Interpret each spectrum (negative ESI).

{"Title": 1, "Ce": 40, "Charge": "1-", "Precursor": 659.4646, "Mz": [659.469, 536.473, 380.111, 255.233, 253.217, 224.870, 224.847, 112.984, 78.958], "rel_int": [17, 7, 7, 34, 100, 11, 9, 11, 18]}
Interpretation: C36H68O8P-; most likely C36H69O8P as [M-H]-. No structure assigned. Estimated probability 0.96. Observed at 7.7 min.
Structure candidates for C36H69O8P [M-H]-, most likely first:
  CCCCC=CCCCCCCCCCC(=O)OC(COC(=O)CCCCCCCCCCCCCCC)COP(=O)(O)OC (29%)
  not listed (71%)
Fragment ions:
  78.958: O3P-
  253.217: C16H29O2-
  255.233: C16H31O2-
  659.469: C36H68O8P- precursor

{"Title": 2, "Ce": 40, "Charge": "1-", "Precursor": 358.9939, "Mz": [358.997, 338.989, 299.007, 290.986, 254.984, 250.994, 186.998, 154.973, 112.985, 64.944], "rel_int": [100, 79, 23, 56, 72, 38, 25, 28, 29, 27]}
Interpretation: Likely inorganic or metal-containing ion. This scan alone may not settle the call. Estimated probability 0.78. Observed at 7.7 min.

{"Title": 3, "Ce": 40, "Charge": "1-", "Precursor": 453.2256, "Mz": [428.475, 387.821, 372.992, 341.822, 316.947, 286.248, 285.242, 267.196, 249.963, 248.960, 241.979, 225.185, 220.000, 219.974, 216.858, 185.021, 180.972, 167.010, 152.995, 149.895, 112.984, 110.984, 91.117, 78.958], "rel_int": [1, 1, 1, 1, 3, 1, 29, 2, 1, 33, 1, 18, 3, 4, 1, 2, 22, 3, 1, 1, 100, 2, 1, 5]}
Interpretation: Ion formula C20H38O9P-; adduct and structure open. Some main peaks are unassigned, so the spectrum may be mixed. The spectrum may be mixed. Observed at 7.7 min.

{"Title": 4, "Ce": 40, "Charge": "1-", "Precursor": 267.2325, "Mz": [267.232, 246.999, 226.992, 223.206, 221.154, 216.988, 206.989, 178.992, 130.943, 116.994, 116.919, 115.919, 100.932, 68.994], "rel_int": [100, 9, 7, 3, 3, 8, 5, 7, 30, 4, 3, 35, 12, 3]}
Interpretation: Ion formula C17H31O2-; adduct and structure open. Possibly formed in the source. The spectrum may be mixed. Observed at 7.7 min.

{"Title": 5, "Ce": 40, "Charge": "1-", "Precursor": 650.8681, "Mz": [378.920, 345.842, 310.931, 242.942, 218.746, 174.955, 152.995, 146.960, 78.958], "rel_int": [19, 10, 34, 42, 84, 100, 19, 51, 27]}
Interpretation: Likely inorganic or metal-containing ion. Estimated probability 0.80. Observed at 7.7 min.

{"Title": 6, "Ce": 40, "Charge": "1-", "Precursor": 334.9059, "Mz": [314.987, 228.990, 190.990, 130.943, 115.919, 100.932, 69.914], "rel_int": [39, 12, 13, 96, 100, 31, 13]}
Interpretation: Likely inorganic or metal-containing ion. Estimated probability 0.80. The spectrum may be mixed. Observed at 7.7 min.

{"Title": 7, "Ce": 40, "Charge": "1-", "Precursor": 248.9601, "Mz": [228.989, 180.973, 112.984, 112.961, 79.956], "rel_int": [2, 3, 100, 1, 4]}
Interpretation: Likely salt cluster ion: C4O4F6Na-. Estimated probability 0.97. Observed at 7.7 min.

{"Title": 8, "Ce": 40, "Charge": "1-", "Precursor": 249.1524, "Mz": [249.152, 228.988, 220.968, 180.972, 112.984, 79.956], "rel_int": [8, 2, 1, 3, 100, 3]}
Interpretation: Ion formula C12H25O3S-; adduct and structure open. Some main peaks are unassigned, so the spectrum may be mixed. The spectrum may be mixed. Observed at 7.7 min.

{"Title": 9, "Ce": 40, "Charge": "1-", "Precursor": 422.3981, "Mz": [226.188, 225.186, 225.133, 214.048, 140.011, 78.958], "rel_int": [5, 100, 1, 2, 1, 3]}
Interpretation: Ranked ion formulas (unconfirmed): C27H52NO2- 0.56. The first would be C27H53NO2 as [M-H]-. The spectrum may be mixed. Observed at 7.7 min.

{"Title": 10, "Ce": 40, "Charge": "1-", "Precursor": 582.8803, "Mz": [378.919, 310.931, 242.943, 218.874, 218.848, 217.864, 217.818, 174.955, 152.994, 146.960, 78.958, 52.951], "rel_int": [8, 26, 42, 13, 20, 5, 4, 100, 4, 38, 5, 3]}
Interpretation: Likely inorganic or metal-containing ion. Estimated probability 0.80. Observed at 7.8 min.

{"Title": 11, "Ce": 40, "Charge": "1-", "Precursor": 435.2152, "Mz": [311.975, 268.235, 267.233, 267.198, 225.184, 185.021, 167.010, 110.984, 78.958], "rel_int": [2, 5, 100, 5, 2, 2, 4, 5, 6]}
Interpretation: Tentatively the lipid LPG 14:1 (C20H39O9P, [M-H-H2O]-). Another ion of the same compound would help confirm this. Estimated probability 0.53. The spectrum may be mixed. Observed at 7.7 min.
Fragment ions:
  78.958: O3P-
  110.984: CH4O4P-
  167.010: C4H8O5P-
  267.233: C17H31O2-

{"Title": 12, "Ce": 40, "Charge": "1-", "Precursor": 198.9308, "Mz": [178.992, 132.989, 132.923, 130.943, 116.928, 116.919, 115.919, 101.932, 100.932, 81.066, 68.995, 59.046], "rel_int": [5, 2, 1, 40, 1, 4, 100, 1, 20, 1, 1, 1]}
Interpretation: Likely inorganic or metal-containing ion. Estimated probability 0.80. Observed at 7.8 min.

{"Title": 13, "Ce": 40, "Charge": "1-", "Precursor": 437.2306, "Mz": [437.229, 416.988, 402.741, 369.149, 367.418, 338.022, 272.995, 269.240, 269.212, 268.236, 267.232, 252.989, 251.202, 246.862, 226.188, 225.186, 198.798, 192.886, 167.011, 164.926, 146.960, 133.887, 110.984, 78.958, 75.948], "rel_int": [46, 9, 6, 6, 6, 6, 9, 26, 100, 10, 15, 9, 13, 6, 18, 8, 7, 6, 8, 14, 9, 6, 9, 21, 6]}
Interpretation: Best ion formula, uncertain: C20H38O8P-. This scan alone may not settle the call. Estimated probability 0.70. The spectrum may be mixed. Observed at 7.7 min.
Fragment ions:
  78.958: O3P-
  110.984: CH4O4P-
  167.011: C4H8O5P-
  225.186: C14H25O2-
  251.202: C16H27O2-
  267.232: C17H31O2-
  269.212: C16H29O3-
  437.229: C20H38O8P- precursor

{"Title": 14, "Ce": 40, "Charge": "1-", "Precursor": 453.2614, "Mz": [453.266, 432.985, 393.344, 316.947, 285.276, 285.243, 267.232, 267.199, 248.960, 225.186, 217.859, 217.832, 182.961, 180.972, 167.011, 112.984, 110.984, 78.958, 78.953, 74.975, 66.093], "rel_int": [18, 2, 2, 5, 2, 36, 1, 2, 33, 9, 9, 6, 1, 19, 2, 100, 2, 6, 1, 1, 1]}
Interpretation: Best ion formula, uncertain: C21H42O8P-. Another ion of the same compound would help confirm this. Some main peaks are unassigned, so the spectrum may be mixed. The spectrum may be mixed. Observed at 7.7 min.

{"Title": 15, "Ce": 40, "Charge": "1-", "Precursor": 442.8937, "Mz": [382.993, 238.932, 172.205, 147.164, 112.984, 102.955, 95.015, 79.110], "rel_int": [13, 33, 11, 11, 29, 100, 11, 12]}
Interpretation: Likely inorganic or metal-containing ion. Estimated probability 0.80. The spectrum may be mixed. Observed at 7.7 min.

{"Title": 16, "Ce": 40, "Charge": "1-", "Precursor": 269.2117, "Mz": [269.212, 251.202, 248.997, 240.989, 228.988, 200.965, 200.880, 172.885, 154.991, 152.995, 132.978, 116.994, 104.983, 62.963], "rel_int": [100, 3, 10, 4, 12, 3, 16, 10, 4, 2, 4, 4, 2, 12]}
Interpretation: Ion formula C16H29O3-; adduct and structure open. This scan alone may not settle the call. Observed at 7.7 min.

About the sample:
Organism: Edwardsiella tarda
Instrument: Agilent 6470A
Treatment: control (no arginine)
Strain: ATCC 15947
Material: Bacterial cells
Time: 5 h
Medium: M9 minimal medium
Run details: sample source: Wild-type
Study: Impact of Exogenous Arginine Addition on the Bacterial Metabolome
